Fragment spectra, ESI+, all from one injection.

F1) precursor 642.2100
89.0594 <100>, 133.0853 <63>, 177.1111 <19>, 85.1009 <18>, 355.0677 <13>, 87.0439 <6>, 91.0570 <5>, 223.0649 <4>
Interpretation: Low-mass fragments fit 133.0853 C6H13O3+, 89.0594 C4H9O2+, 87.0439 C4H7O2+, 85.1009 C6H13+. Possible markers: 133.0853 (polyethylene glycol unit), 89.0594 (polyethylene glycol unit). No formula scored well. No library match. RT = 11.5 min

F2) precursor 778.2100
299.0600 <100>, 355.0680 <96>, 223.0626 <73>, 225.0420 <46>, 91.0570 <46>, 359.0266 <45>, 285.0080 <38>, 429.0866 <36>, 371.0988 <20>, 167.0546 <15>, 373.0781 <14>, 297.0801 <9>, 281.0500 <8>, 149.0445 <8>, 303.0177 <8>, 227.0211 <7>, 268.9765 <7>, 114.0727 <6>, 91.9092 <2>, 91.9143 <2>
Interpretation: Likely siloxane background ion. Estimated probability 0.95. RT = 11.6 min

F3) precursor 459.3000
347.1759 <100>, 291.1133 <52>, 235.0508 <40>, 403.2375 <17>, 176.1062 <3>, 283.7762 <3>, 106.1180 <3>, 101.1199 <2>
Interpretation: Likely formula C28H43O3P ([M+H]+, ion C28H44O3P+). Class: Benzene and substituted derivatives. Estimated probability 0.89. RT = 11.9 min.
Possible structures for C28H43O3P [M+H]+ (probability): bis(2,4-ditert-butylphenyl) hydrogen phosphite, CC(C)(C)c1ccc(OP(O)Oc2ccc(C(C)(C)C)cc2C(C)(C)C)c(C(C)(C)C)c1 (0.49); bis(3,5-ditert-butylphenyl) hydrogen phosphite, CC(C)(C)c1cc(OP(O)Oc2cc(C(C)(C)C)cc(C(C)(C)C)c2)cc(C(C)(C)C)c1 (0.03); bis(3,4-ditert-butylphenyl) hydrogen phosphite, CC(C)(C)c1ccc(OP(O)Oc2ccc(C(C)(C)C)c(C(C)(C)C)c2)cc1C(C)(C)C (0.03); something else (0.45)
Peaks: 403.2375 C24H36O3P+ (C4H8 lost); 347.1759 C20H28O3P+; 291.1133 C16H20O3P+; 235.0508 C12H12O3P+

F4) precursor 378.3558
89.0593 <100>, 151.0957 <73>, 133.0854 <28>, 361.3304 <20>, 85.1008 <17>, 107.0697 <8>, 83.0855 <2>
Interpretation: Tentatively 2-[2-(2-pentadecoxyethoxy)ethoxy]ethanol, CCCCCCCCCCCCCCCOCCOCCOCCO or a related isomer (C21H44O4, [M+NH4]+). Estimated probability 0.66. RT = 11.6 min.
Possible structures for C21H44O4 [M+NH4]+ (probability): 2-[2-(2-pentadecoxyethoxy)ethoxy]ethanol, CCCCCCCCCCCCCCCOCCOCCOCCO (0.66); something else (0.34)
Peaks: 361.3304 C21H45O4+ (NH3 lost); 151.0957 C6H15O4+; 107.0697 C4H11O3+; 85.1008 C6H13+

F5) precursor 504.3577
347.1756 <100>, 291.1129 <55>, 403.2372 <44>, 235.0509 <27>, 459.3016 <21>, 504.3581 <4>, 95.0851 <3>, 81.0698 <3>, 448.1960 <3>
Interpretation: Losses from the precursor: C2H7N to 459.3016. Formula candidates: C30H51NO3P+ (score 0.23, explains 96%). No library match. RT = 11.9 min

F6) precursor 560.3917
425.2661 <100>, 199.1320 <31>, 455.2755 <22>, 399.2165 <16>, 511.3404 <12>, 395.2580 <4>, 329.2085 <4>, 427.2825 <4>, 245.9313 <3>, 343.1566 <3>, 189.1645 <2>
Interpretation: Ion formula probably C33H54NO6+. Some main peaks are unassigned, so the spectrum may be mixed. RT = 11.6 min

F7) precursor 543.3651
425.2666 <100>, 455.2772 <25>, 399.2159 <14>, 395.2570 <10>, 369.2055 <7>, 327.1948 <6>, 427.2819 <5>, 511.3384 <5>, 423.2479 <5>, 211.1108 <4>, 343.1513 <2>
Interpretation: Likely formula C33H50O6 ([M+H]+, ion C33H51O6+). Estimated probability 0.78. RT = 11.6 min.
Peaks: 511.3384 C32H47O5+ (CH4O lost); 455.2772 C28H39O5+ (C5H12O lost); 427.2819 C27H39O4+; 425.2666 C27H37O4+; 399.2159 C24H31O5+; 395.2570 C26H35O3+; 369.2055 C23H29O4+; 327.1948 C21H27O3+

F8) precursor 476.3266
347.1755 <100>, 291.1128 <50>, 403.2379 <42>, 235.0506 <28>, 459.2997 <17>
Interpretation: Tentatively bis(2,4-ditert-butylphenyl) hydrogen phosphite, CC(C)(C)c1ccc(OP(O)Oc2ccc(C(C)(C)C)cc2C(C)(C)C)c(C(C)(C)C)c1 (C28H43O3P, [M+NH4]+). Class: Benzene and substituted derivatives. Estimated probability 0.57. RT = 11.9 min.
Possible structures for C28H43O3P [M+NH4]+ (probability): bis(2,4-ditert-butylphenyl) hydrogen phosphite, CC(C)(C)c1ccc(OP(O)Oc2ccc(C(C)(C)C)cc2C(C)(C)C)c(C(C)(C)C)c1 (0.57); something else (0.43)
Peaks: 459.2997 C28H44O3P+ (NH3 lost); 403.2379 C24H36O3P+ (C4H11N lost); 347.1755 C20H28O3P+; 291.1128 C16H20O3P+; 235.0506 C12H12O3P+

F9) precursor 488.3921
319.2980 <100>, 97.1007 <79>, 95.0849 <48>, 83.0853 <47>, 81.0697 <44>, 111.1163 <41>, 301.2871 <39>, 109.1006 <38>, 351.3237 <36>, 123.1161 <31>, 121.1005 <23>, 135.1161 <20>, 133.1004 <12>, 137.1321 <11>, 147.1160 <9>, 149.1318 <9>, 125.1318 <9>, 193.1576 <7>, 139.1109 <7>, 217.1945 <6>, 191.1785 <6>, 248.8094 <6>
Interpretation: Likely formula C27H50O6 ([M+NH4]+, ion C27H54NO6+). Estimated probability 0.99. RT = 11.6 min.
Peaks: 351.3237 C23H43O2+; 217.1945 C16H25+; 193.1576 C13H21O+; 191.1785 C14H23+; 149.1318 C11H17+; 147.1160 C11H15+; 139.1109 C9H15O+; 137.1321 C10H17+; 135.1161 C10H15+; 133.1004 C10H13+; 125.1318 C9H17+; 123.1161 C9H15+; 121.1005 C9H13+; 111.1163 C8H15+; 109.1006 C8H13+; 97.1007 C7H13+; 95.0849 C7H11+; 83.0853 C6H11+; 81.0697 C6H9+

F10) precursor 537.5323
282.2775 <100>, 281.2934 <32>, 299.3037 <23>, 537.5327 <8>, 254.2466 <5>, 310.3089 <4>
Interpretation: Tentatively N-[2-(hexadecanoylamino)ethyl]hexadecanamide, CCCCCCCCCCCCCCCC(=O)NCCNC(=O)CCCCCCCCCCCCCCC or a related isomer (C34H68N2O2, [M+H]+). Estimated probability 0.57. RT = 11.5 min.
Possible structures for C34H68N2O2 [M+H]+ (probability): N-[2-(hexadecanoylamino)ethyl]hexadecanamide, CCCCCCCCCCCCCCCC(=O)NCCNC(=O)CCCCCCCCCCCCCCC (0.57); CCCCCCCCCCCCCCCCCC(=O)NCCNC(=O)CCCCCCCCCCCCC (in silico) (0.04); something else (0.39)
Peaks: 537.5327 C34H69N2O2+ (precursor); 299.3037 C18H39N2O+; 282.2775 C18H36NO+; 281.2934 C18H37N2+; 254.2466 C16H32NO+

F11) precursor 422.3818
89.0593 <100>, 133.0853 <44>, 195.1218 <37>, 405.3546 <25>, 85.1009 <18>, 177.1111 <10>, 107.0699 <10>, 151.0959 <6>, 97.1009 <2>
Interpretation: Tentatively 2-[2-[2-(2-pentadecoxyethoxy)ethoxy]ethoxy]ethanol, CCCCCCCCCCCCCCCOCCOCCOCCOCCO or a related isomer (C23H48O5, [M+NH4]+). Class: Organooxygen compounds. Estimated probability 0.52. RT = 11.6 min.
Possible structures for C23H48O5 [M+NH4]+ (probability): 2-[2-[2-(2-pentadecoxyethoxy)ethoxy]ethoxy]ethanol, CCCCCCCCCCCCCCCOCCOCCOCCOCCO (0.52); something else (0.48)
Peaks: 405.3546 C23H49O5+ (NH3 lost); 195.1218 C8H19O5+; 151.0959 C6H15O4+; 107.0699 C4H11O3+; 85.1009 C6H13+

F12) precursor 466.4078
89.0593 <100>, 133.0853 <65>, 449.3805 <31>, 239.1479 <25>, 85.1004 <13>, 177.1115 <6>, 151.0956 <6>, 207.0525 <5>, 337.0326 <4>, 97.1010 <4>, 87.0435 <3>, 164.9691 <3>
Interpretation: Tentatively CCCCCCCCCCCCCCCOCCOCCOCCOCCOCCO or a related isomer (C25H52O6, [M+NH4]+). Class: Organooxygen compounds. Estimated probability 0.53. RT = 11.6 min.
Possible structures for C25H52O6 [M+NH4]+ (probability): CCCCCCCCCCCCCCCOCCOCCOCCOCCOCCO (0.53); something else (0.47)
Peaks: 449.3805 C25H53O6+ (NH3 lost); 239.1479 C10H23O6+; 151.0956 C6H15O4+; 97.1010 C7H13+; 85.1004 C6H13+

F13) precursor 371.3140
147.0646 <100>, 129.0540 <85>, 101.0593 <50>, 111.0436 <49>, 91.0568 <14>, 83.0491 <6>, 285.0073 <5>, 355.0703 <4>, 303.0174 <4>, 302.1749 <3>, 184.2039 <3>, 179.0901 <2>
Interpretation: [M+H]+ of C22H42O4, probably Di(2-ethylhexyl) adipate, CCCCC(CC)COC(=O)CCCCC(=O)OCC(CC)CCCC. Class: Fatty Acyls. Estimated probability 0.75. RT = 11.9 min.
Possible structures for C22H42O4 [M+H]+ (probability): Di(2-ethylhexyl) adipate, CCCCC(CC)COC(=O)CCCCC(=O)OCC(CC)CCCC (0.75); Dioctyl adipate, CCCCCCCCOC(=O)CCCCC(=O)OCCCCCCCC (0.07); something else (0.18)
Peaks: 147.0646 C6H11O4+; 129.0540 C6H9O3+; 111.0436 C6H7O2+; 101.0593 C5H9O2+; 83.0491 C5H7O+

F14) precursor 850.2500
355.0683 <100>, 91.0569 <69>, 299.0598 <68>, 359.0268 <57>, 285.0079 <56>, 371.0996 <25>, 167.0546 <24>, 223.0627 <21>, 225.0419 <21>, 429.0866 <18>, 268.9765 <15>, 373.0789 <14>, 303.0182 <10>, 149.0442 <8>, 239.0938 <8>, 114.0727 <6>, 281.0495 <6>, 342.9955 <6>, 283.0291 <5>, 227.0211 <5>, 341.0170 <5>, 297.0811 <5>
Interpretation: Likely siloxane background ion. Estimated probability 0.95. RT = 11.6 min

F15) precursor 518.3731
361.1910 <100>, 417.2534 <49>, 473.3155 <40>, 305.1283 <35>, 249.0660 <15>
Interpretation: Losses from the precursor: C2H7N to 473.3155. Formula candidates: C31H53NO3P+ (score 0.25, explains 100%). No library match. RT = 11.8 min

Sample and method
Source given for the study: environmental samples
MS platform: Q Exactive
Sample: method: C18 reverse phase, positive mode, Q Exactive; extract: solid phase extraction (PPL), methanol; material: soil dissolved organic matter; setting: Amazon rain-forest soil
Project: Soil DOM
MassIVE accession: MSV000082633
